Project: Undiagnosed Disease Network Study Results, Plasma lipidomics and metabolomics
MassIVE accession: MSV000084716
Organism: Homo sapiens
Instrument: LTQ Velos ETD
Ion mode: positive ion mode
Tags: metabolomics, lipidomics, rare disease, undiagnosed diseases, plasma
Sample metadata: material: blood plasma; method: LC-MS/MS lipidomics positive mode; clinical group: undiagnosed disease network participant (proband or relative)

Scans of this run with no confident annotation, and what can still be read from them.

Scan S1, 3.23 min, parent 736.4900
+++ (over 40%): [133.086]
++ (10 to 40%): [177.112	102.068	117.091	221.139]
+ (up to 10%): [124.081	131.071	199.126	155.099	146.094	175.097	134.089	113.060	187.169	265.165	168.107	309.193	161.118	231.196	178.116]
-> Fragments with one fitting formula: 133.086 C6H13O3+, 131.071 C6H11O3+, 117.091 C6H13O2+. Commonly read as 133.086 (polyethylene glycol unit), though other structures fit.

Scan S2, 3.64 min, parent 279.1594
+++ (over 40%): [149.024 [C8H5O3+]]
++ (10 to 40%): [260.863]
+ (up to 10%): [201.047	279.163	123.117 [C9H15+]	133.065 [C9H9O+]	109.101	95.086	216.899	129.055	257.305	133.087	236.117	261.223	96.896	132.943	213.073]
-> Likely formula C16H22O4 ([M+H]+, ion C16H23O4+). This scan alone may not settle the call. (p = 0.81).
Chance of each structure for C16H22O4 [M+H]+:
- Dibutyl phthalate, CCCCOC(=O)c1ccccc1C(=O)OCCCC, p=8%
- Diisobutyl phthalate, CC(C)COC(=O)c1ccccc1C(=O)OCC(C)C, p=3%
- Octyl hydrogen phthalate, CCCCCCCCOC(=O)c1ccccc1C(=O)O, p=3%
- none of these, p=86%

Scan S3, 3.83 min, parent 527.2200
+++ (over 40%): [227.068 [C7H16O6P+]	401.209 [C20H34O6P+]]
++ (10 to 40%): [127.016 [C2H8O4P+]	245.094 [C11H18O4P+]	197.058 [C6H14O5P+]	241.063 [C11H14O4P+]]
+ (up to 10%): [189.031 [C7H10O4P+]	527.217 [precursor]	179.047 [C6H12O4P+]	133.086	301.157	101.060	345.146]
-> Likely formula C22H40O10P2 ([M+H]+, ion C22H41O10P2+). (p = 0.81).
Chance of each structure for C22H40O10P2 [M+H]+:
- COP(=O)(OC)OCC(CO)(CO)COP(=O)(OC)Oc1ccc(C(C)(C)C)cc1C(C)(C)C (in silico), p=14%
- none of these, p=86%

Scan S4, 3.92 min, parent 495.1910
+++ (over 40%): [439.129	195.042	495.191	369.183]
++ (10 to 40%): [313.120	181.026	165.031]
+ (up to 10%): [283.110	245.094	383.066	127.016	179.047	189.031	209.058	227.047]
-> Losses from the precursor: C4H8 to 439.129. Candidate ion formulas, none certain: C21H37O9P2+ 0.80. Top candidate: [M+H]+ of C21H36O9P2. Under C21H37O9P2+: peaks explained: 439.129 C17H29O9P2+, 383.066 C13H21O9P2+, 369.183 C19H30O5P+, 313.120 C15H22O5P+, 283.110 C14H20O4P+, 245.094 C11H18O4P+, 195.042 C6H12O5P+, 181.026 C5H10O5P+, 179.047 C6H12O4P+, 165.031 C5H10O4P+, 127.016 C2H8O4P+.

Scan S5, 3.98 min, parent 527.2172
+++ (over 40%): [227.068 [C7H16O6P+]	401.209 [C20H34O6P+]	127.016 [C2H8O4P+]	245.094 [C11H18O4P+]]
++ (10 to 40%): [241.063 [C11H14O4P+]	189.032 [C7H10O4P+]	197.058 [C6H14O5P+]	179.047 [C6H12O4P+]]
+ (up to 10%): [101.060	301.157	527.217 [precursor]	345.146]
-> Likely formula C22H40O10P2 ([M+H]+, ion C22H41O10P2+). (p = 0.81).
Chance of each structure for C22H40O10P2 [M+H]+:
- COP(=O)(OC)OCC(CO)(CO)COP(=O)(OC)Oc1ccc(C(C)(C)C)cc1C(C)(C)C (in silico), p=14%
- none of these, p=86%

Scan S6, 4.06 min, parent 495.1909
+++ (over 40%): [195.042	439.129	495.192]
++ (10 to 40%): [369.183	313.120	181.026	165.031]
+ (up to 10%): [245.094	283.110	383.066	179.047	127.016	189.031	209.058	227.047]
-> Losses from the precursor: C4H8 to 439.129. Candidate ion formulas, none certain: C21H37O9P2+ 0.81. Top candidate: [M+H]+ of C21H36O9P2. Under C21H37O9P2+: fragments: 439.129 C17H29O9P2+, 383.066 C13H21O9P2+, 369.183 C19H30O5P+, 313.120 C15H22O5P+, 283.110 C14H20O4P+, 245.094 C11H18O4P+, 195.042 C6H12O5P+, 181.026 C5H10O5P+, 165.031 C5H10O4P+.

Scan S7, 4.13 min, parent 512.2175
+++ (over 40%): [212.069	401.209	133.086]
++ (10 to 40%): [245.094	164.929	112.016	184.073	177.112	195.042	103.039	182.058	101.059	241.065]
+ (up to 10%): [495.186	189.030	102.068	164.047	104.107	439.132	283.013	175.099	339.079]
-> Fragments with one fitting formula: 133.086 C6H13O3+, 104.107 C5H14NO+, 103.039 C4H7O3+. Commonly read as 133.086 (polyethylene glycol unit), though other structures fit. Candidate ion formulas, none certain: C30H30N3O5+ 0.19.

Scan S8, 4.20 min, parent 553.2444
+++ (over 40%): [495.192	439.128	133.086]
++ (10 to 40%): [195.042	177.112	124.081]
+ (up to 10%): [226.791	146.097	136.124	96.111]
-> Fragments with one fitting formula: 146.097 C10H12N+, 133.086 C6H13O3+. Commonly read as 133.086 (polyethylene glycol unit), though other structures fit.

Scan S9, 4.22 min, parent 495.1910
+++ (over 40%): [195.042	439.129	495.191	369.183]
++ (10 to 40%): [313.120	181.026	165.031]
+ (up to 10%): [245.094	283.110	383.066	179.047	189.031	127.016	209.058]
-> Losses from the precursor: C4H8 to 439.129. Candidate ion formulas, none certain: C21H37O9P2+ 0.80. Top candidate: [M+H]+ of C21H36O9P2. Under C21H37O9P2+: fragments: 439.129 C17H29O9P2+, 383.066 C13H21O9P2+, 369.183 C19H30O5P+, 313.120 C15H22O5P+, 283.110 C14H20O4P+, 245.094 C11H18O4P+, 195.042 C6H12O5P+, 181.026 C5H10O5P+, 179.047 C6H12O4P+, 165.031 C5H10O4P+.

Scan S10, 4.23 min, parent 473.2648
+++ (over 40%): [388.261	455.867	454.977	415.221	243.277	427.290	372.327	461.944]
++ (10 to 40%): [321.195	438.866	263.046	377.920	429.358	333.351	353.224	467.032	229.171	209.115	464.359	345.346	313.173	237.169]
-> No confident match or formula.

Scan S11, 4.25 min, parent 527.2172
+++ (over 40%): [227.068 [C7H16O6P+]	401.209 [C20H34O6P+]	127.016 [C2H8O4P+]	245.094 [C11H18O4P+]]
++ (10 to 40%): [241.063 [C11H14O4P+]	189.031 [C7H10O4P+]	197.058 [C6H14O5P+]	179.047 [C6H12O4P+]]
+ (up to 10%): [101.060 [C5H9O2+]	527.218 [precursor]	301.157	345.146]
-> Likely formula C22H40O10P2 ([M+H]+, ion C22H41O10P2+). (p = 0.81).
Chance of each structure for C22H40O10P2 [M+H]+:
- COP(=O)(OC)OCC(CO)(CO)COP(=O)(OC)Oc1ccc(C(C)(C)C)cc1C(C)(C)C (in silico), p=14%
- none of these, p=86%

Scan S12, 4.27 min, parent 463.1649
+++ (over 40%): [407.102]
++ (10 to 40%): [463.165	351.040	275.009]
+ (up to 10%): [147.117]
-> Losses from the precursor: C4H8 to 407.102. Candidate ion formulas, none certain: C21H27N4O6S+ 0.17.

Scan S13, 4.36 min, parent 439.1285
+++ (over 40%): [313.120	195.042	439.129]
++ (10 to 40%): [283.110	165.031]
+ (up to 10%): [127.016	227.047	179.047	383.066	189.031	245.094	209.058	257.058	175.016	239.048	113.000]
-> Candidate ion formulas, none certain: C23H25ClNaO5+ 0.14; C24H24O6P+ 0.10.

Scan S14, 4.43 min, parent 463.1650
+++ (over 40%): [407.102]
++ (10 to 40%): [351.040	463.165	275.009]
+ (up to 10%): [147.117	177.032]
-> Losses from the precursor: C4H8 to 407.102. Candidate ion formulas, none certain: C21H27N4O6S+ 0.17.

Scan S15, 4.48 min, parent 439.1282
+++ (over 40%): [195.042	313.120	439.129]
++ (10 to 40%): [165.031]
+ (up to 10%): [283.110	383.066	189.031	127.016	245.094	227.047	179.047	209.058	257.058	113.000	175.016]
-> Candidate ion formulas, none certain: C17H29O9P2+ 0.52; C22H25NaO6P+ 0.25. Top candidate: [M+H]+ of C17H28O9P2. Under C17H29O9P2+: main product ions: 383.066 C13H21O9P2+, 313.120 C15H22O5P+, 283.110 C14H20O4P+, 245.094 C11H18O4P+, 227.047 C10H12O4P+, 195.042 C6H12O5P+, 189.031 C7H10O4P+, 179.047 C6H12O4P+, 165.031 C5H10O4P+, 127.016 C2H8O4P+.

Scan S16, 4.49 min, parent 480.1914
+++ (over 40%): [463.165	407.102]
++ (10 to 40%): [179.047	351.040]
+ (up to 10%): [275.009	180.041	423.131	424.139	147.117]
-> Losses from the precursor: NH3 to 463.165.

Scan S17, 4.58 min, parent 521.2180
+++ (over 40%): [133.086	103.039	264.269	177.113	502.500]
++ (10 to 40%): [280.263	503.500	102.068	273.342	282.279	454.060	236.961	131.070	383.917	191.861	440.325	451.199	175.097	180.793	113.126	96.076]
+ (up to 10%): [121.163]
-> Fragments with one fitting formula: 133.086 C6H13O3+, 103.039 C4H7O3+. Commonly read as 133.086 (polyethylene glycol unit), though other structures fit. Candidate ion formulas, none certain: C18H37N2O15+ 0.25.

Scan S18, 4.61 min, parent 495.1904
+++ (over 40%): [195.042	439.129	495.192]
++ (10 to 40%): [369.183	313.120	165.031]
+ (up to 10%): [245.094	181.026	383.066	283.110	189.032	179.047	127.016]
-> Losses from the precursor: C4H8 to 439.129. Candidate ion formulas, none certain: C21H37O9P2+ 0.82. Top candidate: [M+H]+ of C21H36O9P2. Under C21H37O9P2+: main product ions: 439.129 C17H29O9P2+, 383.066 C13H21O9P2+, 369.183 C19H30O5P+, 313.120 C15H22O5P+, 283.110 C14H20O4P+, 245.094 C11H18O4P+, 195.042 C6H12O5P+, 189.032 C7H10O4P+, 181.026 C5H10O5P+, 165.031 C5H10O4P+.

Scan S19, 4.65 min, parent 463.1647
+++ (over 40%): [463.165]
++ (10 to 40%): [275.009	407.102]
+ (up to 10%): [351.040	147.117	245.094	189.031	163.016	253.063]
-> Losses from the precursor: C4H8 to 407.102. Fragments with one fitting formula: 147.117 C11H15+. Candidate ion formulas, none certain: C20H33O8P2+ 0.37.

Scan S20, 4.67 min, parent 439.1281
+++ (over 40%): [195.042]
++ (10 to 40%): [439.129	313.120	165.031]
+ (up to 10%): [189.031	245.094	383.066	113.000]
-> Candidate ion formulas, none certain: C17H29O9P2+ 0.53; C22H25NaO6P+ 0.30. Top candidate: [M+H]+ of C17H28O9P2. Under C17H29O9P2+: fragment formulas: 383.066 C13H21O9P2+, 313.120 C15H22O5P+, 245.094 C11H18O4P+, 195.042 C6H12O5P+, 189.031 C7H10O4P+, 165.031 C5H10O4P+.

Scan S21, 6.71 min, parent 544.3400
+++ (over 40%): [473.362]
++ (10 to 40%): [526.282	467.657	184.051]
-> Ion formula probably C28H51NO7P+. This scan alone may not settle the call. Some main peaks are unassigned, so the spectrum may be mixed.

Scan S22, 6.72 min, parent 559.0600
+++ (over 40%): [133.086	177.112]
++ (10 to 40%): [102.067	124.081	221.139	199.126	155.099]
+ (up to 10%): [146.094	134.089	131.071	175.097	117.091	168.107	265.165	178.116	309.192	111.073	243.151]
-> Fragments with one fitting formula: 133.086 C6H13O3+, 131.071 C6H11O3+. Commonly read as 133.086 (polyethylene glycol unit), though other structures fit.
